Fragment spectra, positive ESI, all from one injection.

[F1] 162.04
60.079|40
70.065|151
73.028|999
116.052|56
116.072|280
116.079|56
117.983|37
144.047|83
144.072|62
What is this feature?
Fragments with one fitting formula: 73.028 C3H5O2+. RT = 298 s

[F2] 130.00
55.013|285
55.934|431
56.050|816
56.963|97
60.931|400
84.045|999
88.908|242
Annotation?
Reads as inorganic or metal-containing ion. A better scan would help confirm this. Confidence 0.78. RT = 297 s

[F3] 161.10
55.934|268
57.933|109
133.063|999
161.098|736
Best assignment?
Reads as inorganic or metal-containing ion. A better scan would help confirm this. Confidence 0.78. RT = 297 s

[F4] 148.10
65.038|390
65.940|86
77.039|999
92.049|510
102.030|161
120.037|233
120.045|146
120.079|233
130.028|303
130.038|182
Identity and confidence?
Reads as inorganic or metal-containing ion. A better scan would help confirm this. Confidence 0.78. RT = 299 s

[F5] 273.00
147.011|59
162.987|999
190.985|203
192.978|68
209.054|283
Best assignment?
Reads as inorganic or metal-containing ion. A better scan would help confirm this. Confidence 0.78. RT = 298 s

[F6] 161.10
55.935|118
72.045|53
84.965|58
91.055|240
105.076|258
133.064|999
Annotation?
Reads as inorganic or metal-containing ion. A better scan would help confirm this. Confidence 0.78. RT = 299 s

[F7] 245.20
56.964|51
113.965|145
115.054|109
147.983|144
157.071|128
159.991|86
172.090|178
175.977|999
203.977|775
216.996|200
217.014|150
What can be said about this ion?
Reads as inorganic or metal-containing ion. A better scan would help confirm this. Confidence 0.78. RT = 298 s

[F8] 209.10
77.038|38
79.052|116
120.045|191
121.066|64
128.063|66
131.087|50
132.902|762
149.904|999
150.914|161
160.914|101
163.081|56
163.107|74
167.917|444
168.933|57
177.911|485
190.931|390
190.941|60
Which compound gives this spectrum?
Reads as inorganic or metal-containing ion. Confidence 0.80. The spectrum may be mixed. RT = 297 s

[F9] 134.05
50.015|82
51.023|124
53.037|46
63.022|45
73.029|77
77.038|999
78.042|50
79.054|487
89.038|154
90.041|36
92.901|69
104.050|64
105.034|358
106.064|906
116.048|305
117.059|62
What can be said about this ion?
Reads as inorganic or metal-containing ion. A better scan would help confirm this. Confidence 0.78. RT = 299 s

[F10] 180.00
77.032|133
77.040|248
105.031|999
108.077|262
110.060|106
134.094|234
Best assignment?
Reads as inorganic or metal-containing ion. A better scan would help confirm this. Confidence 0.78. RT = 297 s

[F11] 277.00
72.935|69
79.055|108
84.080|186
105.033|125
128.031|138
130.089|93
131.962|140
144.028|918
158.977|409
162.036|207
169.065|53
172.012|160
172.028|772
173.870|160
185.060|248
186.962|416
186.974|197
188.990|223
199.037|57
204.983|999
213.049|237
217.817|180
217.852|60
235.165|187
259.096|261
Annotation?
Reads as inorganic or metal-containing ion. A better scan would help confirm this. Confidence 0.78. RT = 297 s

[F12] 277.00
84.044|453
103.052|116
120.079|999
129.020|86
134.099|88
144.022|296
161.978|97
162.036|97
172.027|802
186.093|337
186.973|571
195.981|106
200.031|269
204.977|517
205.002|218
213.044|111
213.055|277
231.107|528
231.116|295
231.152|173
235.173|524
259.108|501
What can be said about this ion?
Reads as inorganic or metal-containing ion. A better scan would help confirm this. Confidence 0.78. RT = 300 s

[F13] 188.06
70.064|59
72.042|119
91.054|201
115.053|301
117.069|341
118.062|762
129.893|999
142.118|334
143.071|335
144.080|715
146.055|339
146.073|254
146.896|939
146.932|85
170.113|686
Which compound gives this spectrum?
Reads as inorganic or metal-containing ion. A better scan would help confirm this. Confidence 0.78. RT = 298 s

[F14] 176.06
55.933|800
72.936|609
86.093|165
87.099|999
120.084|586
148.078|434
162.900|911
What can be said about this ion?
Reads as inorganic or metal-containing ion. A better scan would help confirm this. Confidence 0.78. RT = 298 s

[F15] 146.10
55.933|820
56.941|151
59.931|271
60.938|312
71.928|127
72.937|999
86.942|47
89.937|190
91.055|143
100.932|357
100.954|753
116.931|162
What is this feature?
Reads as inorganic or metal-containing ion. Confidence 0.80. RT = 299 s

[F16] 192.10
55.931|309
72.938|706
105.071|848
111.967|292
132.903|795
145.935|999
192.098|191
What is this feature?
Reads as inorganic or metal-containing ion. A better scan would help confirm this. Confidence 0.78. RT = 299 s

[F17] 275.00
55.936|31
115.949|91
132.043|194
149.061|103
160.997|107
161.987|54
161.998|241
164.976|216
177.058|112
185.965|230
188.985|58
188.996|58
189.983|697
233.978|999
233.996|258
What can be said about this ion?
Reads as inorganic or metal-containing ion. A better scan would help confirm this. Confidence 0.78. RT = 298 s

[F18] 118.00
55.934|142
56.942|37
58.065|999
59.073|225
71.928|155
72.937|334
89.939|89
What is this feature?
Reads as inorganic or metal-containing ion. Confidence 0.80. RT = 299 s

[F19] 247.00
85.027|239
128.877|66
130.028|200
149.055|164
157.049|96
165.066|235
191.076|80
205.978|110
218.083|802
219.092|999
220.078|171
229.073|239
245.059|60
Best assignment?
Reads as inorganic or metal-containing ion. A better scan would help confirm this. Confidence 0.78. RT = 298 s

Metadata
Organism: Mus musculus
Instrument: ABI Sciex 5600 TripleTOF
Sample metadata: treatment: none (chow diet); genotype: Ahr heterozygous (Ahr+/-); material: serum; chromatography: Reversed phase; ACQUITY UPLC BEH C18 (100 x 2.1mm,1.7um)
Title: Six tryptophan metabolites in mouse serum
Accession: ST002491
